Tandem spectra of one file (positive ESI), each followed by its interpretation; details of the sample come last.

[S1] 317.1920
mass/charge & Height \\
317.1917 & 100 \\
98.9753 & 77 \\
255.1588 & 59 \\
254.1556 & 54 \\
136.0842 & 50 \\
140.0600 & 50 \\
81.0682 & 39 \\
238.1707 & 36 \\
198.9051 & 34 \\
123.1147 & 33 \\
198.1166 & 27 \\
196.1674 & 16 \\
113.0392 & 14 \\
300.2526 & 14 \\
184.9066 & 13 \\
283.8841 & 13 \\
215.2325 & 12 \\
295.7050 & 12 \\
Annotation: By mass alone: 113.0392 C9H5+. It comes off at 13.1 min.

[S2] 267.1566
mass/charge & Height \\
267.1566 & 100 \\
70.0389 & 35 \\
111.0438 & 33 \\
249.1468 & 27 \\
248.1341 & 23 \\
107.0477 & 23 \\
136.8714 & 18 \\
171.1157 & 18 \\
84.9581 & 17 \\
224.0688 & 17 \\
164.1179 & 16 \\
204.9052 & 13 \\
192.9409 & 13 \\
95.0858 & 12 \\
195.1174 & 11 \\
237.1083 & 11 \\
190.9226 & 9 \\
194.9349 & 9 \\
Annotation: Ion formula probably C13H24NaO4+. It comes off at 13.1 min.

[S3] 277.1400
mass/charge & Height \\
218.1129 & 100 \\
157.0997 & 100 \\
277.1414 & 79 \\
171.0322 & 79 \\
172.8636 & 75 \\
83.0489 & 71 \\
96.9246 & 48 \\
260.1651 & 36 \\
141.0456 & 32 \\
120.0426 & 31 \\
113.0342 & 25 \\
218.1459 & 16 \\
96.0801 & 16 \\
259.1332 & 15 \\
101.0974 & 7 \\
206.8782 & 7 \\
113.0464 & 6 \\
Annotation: By mass alone: 113.0342 C4H5N2O2+, 96.0801 C6H10N+. It comes off at 13.2 min.

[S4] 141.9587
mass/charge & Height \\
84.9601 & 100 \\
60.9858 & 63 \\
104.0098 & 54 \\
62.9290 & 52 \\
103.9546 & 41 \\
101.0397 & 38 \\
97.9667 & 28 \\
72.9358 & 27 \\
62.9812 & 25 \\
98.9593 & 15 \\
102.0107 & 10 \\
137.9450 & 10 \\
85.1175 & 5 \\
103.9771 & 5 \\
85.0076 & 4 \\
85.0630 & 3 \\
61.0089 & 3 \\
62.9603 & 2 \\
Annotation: Reads as inorganic or metal-containing ion. Confidence 0.80. It comes off at 13.1 min.

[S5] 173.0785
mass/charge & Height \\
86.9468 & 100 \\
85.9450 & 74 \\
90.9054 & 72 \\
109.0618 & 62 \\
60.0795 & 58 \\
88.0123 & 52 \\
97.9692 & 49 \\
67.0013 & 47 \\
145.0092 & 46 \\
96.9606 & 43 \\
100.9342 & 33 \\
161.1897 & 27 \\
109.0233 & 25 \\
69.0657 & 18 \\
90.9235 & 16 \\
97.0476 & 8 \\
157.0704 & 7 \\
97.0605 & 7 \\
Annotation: Reads as inorganic or metal-containing ion. A better scan would help confirm this. Confidence 0.78. It comes off at 13.2 min.

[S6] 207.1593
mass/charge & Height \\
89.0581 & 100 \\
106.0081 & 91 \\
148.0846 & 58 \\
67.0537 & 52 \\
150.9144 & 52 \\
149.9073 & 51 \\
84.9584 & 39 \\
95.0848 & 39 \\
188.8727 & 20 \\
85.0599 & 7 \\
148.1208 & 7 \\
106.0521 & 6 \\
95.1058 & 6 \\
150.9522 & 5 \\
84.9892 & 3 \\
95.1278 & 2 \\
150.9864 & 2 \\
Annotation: Unassigned. It comes off at 13.1 min.

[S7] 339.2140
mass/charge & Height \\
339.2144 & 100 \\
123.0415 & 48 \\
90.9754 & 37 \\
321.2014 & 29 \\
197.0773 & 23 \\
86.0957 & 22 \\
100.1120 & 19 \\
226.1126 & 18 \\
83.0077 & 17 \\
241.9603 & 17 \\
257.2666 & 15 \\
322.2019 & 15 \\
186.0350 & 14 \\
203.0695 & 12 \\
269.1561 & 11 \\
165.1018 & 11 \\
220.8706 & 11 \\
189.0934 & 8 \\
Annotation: By mass alone: 100.1120 C6H14N+, 86.0957 C5H12N+. It comes off at 13.1 min.

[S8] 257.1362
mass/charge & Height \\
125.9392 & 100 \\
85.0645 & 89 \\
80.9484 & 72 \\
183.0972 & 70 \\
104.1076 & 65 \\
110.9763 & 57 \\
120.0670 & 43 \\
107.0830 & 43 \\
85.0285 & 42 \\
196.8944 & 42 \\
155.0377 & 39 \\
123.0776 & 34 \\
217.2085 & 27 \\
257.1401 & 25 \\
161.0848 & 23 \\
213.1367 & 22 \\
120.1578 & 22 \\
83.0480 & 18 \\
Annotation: By mass alone: 104.1076 C5H14NO+. It comes off at 13.0 min.

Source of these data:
Sample origin: Homo sapiens
Mass spectrometer: 6540 Q-TOF LC/MS
Run details: treatment: IL-12/IL-18 plus anti-CD3/CD28; material: MAIT cells (CD161+ TCR Va7.2+), intracellular extract; time: 16 h
Project: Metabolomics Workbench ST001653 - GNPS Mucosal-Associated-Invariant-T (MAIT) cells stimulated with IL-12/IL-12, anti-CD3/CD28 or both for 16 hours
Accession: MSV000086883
